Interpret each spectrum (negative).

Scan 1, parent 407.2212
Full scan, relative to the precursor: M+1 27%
152.996 -- 100 "C3H6O5P-"; 171.007 -- 44 "C3H8O6P-"; 239.198 -- 5
ID: Probably LPA 16:1, C19H37O7P, as [M-H]-. Elutes at 453 s. CE 30.

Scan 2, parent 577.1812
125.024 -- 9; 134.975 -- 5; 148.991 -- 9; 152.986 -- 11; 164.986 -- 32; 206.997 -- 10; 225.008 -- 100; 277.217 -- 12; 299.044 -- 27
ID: By mass alone: 125.024 C6H5O3-. Ranked ion formulas (unconfirmed): C23H34N2O13P- (score 0.12, explains 100%). The spectrum may be mixed. Elutes at 420 s. CE 30.

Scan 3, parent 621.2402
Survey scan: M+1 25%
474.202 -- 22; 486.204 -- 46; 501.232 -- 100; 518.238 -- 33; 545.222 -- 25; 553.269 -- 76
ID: Ranked ion formulas (unconfirmed): C35H36F3N2O3S- (score 0.23, explains 100%). Elutes at 428 s. CE 30.

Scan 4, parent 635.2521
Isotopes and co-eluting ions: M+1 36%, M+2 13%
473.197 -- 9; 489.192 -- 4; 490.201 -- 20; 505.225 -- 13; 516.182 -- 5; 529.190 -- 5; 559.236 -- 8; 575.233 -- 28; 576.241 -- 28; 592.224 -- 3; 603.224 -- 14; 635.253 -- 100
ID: Losses from the precursor: CH4O to 603.224, C6H10O4 to 489.192, C6H10O5 to 473.197. Elutes at 453 s. CE 30.

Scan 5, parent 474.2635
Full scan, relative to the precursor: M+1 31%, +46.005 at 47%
140.011 -- 4; 152.996 -- 97 "C3H6O5P-"; 171.006 -- 100 "C3H8O6P-"; 382.219 -- 2; 400.228 -- 28; 474.263 -- 98 "C23H41NO7P- precursor"
ID: Ion formula probably C23H41NO7P-. Elutes at 422 s. CE 30.

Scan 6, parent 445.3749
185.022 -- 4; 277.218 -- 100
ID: Likely multiply charged ion. This ion alone may not settle the call. The spectrum may be mixed. Elutes at 444 s. CE 30.

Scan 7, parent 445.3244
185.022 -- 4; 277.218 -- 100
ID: Ranked ion formulas (unconfirmed): C28H46O2P- (score 0.13, explains 64%). The spectrum may be mixed. Elutes at 443 s. CE 30.

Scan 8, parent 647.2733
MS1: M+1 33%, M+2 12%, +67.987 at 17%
225.009 -- 3; 579.286 -- 100 "C27H47O11S-"; 579.420 -- 3; 579.447 -- 3
ID: Tentatively the lipid SQMG 18:2 (C27H48O11S, [M-H+HCOONa]-). This ion alone may not settle the call. Elutes at 441 s. CE 30.

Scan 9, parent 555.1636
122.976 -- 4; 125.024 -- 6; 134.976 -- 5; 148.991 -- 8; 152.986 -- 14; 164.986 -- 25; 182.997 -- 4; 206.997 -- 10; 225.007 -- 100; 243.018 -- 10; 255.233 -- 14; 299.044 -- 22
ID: By mass alone: 125.024 C6H5O3-. Ranked ion formulas (unconfirmed): C19H33N4O11P2- (score 0.12, explains 100%). The spectrum may be mixed. Elutes at 453 s. CE 30.

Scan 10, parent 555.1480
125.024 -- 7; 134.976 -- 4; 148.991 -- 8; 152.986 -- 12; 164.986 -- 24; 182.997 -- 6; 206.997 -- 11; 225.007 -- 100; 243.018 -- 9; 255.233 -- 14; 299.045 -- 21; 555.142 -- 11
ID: By mass alone: 125.024 C6H5O3-. Ranked ion formulas (unconfirmed): C24H31N2O9S2- (score 0.29, explains 100%). The spectrum may be mixed. Elutes at 452 s. CE 30.

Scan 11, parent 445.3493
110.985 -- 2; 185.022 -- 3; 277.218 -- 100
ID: Likely multiply charged ion. This ion alone may not settle the call. The spectrum may be mixed. Elutes at 444 s. CE 30.

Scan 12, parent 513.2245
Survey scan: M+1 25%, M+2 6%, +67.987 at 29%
167.348 -- 2; 277.218 -- 100 "C18H29O2-"; 277.309 -- 3
ID: Ion formula probably C23H39NaO9P-. This ion alone may not settle the call. Elutes at 441 s. CE 30.

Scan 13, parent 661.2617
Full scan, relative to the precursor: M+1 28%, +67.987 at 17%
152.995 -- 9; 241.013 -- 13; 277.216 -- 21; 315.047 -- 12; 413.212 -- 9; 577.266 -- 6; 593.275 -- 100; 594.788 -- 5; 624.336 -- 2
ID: Ion formula C28H47NaO14P-; adduct and structure open. This ion alone may not settle the call. Elutes at 423 s. CE 30.

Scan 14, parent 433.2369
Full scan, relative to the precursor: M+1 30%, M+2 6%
150.979 -- 4; 152.996 -- 100 "C3H6O5P-"; 171.006 -- 6 "C3H8O6P-"
ID: Probably LPA 18:2, C21H39O7P, as [M-H]-. Elutes at 440 s. CE 30.

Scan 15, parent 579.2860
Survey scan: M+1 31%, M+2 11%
125.024 -- 1 "C6H5O3-"; 148.991 -- 1 "C4H5O4S-"; 152.986 -- 1 "C3H5O5S-"; 164.986 -- 3 "C4H5O5S-"; 206.997 -- 1 "C6H7O6S-"; 225.008 -- 11 "C6H9O7S-"; 243.019 -- 1; 279.234 -- 1 "C18H31O2-"; 299.045 -- 3; 579.286 -- 100 "C27H47O11S- precursor"
ID: Probably SQMG 18:2, C27H48O11S, as [M-H]-. Elutes at 440 s. CE 30.

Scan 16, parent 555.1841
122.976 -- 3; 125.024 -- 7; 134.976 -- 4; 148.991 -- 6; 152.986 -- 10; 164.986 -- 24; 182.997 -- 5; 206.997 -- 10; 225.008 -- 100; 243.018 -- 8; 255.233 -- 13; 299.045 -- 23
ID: By mass alone: 125.024 C6H5O3-. Ranked ion formulas (unconfirmed): C25H35N2O8S2- (score 0.10, explains 100%). The spectrum may be mixed. Elutes at 449 s. CE 30.

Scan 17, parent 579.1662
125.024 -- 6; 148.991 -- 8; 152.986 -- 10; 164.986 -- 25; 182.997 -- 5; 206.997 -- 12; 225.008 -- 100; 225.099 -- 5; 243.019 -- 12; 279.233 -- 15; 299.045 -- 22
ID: By mass alone: 125.024 C6H5O3-. Ranked ion formulas (unconfirmed): C26H31N2O11S- (score 0.34, explains 95%). The spectrum may be mixed. Elutes at 432 s. CE 30.

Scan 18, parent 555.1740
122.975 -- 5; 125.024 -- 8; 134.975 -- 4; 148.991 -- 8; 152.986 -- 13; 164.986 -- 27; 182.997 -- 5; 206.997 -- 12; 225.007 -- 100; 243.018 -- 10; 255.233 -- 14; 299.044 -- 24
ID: Ranked ion formulas (unconfirmed): C26H35O9S2- (score 0.72, explains 100%). The first would be C26H36O9S2 as [M-H]-. Under C26H35O9S2-: fragments: 299.044 C9H15O9S-, 243.018 C6H11O8S-, 225.007 C6H9O7S-, 206.997 C6H7O6S-, 182.997 C4H7O6S-, 164.986 C4H5O5S-, 152.986 C3H5O5S-, 148.991 C4H5O4S-, 125.024 C6H5O3-, 122.975 C2H3O4S-. The spectrum may be mixed. Elutes at 449 s. CE 30.

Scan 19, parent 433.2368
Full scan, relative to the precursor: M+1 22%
150.981 -- 3; 152.996 -- 100 "C3H6O5P-"; 153.080 -- 2; 171.007 -- 4; 265.218 -- 18
ID: Probably LPA 18:2, C21H39O7P, as [M-H]-. Elutes at 450 s. CE 30.

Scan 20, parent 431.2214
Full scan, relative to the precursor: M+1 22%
150.979 -- 4; 152.995 -- 100 "C3H6O5P-"; 153.064 -- 3; 171.007 -- 3; 263.200 -- 4 "C17H27O2-"; 277.216 -- 3
ID: Ion C21H36O7P-, likely [M-H]- of C21H37O7P; structure open. Elutes at 428 s. CE 30.

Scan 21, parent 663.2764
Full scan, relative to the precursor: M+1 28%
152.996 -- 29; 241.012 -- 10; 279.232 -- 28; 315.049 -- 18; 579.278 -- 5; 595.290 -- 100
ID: Ion formula C28H49NaO14P-; adduct and structure open. This ion alone may not settle the call. Elutes at 431 s. CE 30.

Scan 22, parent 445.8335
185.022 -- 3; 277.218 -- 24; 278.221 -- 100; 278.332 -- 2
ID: Likely multiply charged ion. This ion alone may not settle the call. The spectrum may be mixed. Elutes at 448 s. CE 30.

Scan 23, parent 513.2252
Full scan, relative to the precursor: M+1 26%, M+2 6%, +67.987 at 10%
277.217 -- 100 "C18H29O2-"
ID: Ion C23H39NaO9P-, likely [M-H+HCOONa]- of C22H39O7P; structure open. This ion alone may not settle the call. Elutes at 451 s. CE 30.

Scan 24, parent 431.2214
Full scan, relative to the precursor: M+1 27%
152.996 -- 100 "C3H6O5P-"; 263.202 -- 8
ID: Ion C21H36O7P-, likely [M-H]- of C21H37O7P; structure open. Elutes at 439 s. CE 30.

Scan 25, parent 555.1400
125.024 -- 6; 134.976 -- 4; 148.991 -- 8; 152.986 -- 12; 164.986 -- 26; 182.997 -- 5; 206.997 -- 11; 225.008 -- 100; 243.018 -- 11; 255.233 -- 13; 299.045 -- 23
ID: Ranked ion formulas (unconfirmed): C21H31O15S- (score 0.11, explains 100%). The spectrum may be mixed. Elutes at 449 s. CE 30.

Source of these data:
Source: Ipomoea batatas
MS platform: Shimadzu LCMS-9030
Extract: 80% methanol
Strain: Bellevue
Method: reversed-phase C18, negative mode, Shimadzu LCMS-9030 qTOF
Material: leaves
Run details: sample source: leaves Biological Replication
Study: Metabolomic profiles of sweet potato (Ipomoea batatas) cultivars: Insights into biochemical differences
